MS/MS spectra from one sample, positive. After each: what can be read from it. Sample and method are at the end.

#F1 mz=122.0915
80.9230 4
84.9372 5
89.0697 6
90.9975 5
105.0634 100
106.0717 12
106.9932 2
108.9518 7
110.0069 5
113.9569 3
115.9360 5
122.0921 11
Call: Tentative composition C3H12N3O2+. A better scan would help confirm this. Observed at 12.2 min.

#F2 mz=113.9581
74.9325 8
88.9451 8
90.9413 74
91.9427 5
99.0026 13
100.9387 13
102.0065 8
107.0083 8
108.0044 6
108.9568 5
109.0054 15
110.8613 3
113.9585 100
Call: Likely inorganic or metal-containing ion. A better scan would help confirm this. (p = 0.65). Observed at 12.2 min.

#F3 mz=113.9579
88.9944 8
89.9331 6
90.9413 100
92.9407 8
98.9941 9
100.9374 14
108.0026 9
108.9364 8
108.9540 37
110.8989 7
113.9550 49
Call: Likely inorganic or metal-containing ion. A better scan would help confirm this. (p = 0.53). Observed at 12.2 min.

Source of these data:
Organism listed for the study: Homo sapiens
Acquired on: maXis
Preparation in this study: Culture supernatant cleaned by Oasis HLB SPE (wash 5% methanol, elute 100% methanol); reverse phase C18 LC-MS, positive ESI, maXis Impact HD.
This injection: setting: aerobic; method: C18 reverse phase, positive ESI, maXis Impact HD; medium: tryptic soy broth; extract: SPE, 100% methanol elution; material: culture supernatant; strain: Actinomyces cardiffensis F0333
Dataset: HMP cultures full set
Accession: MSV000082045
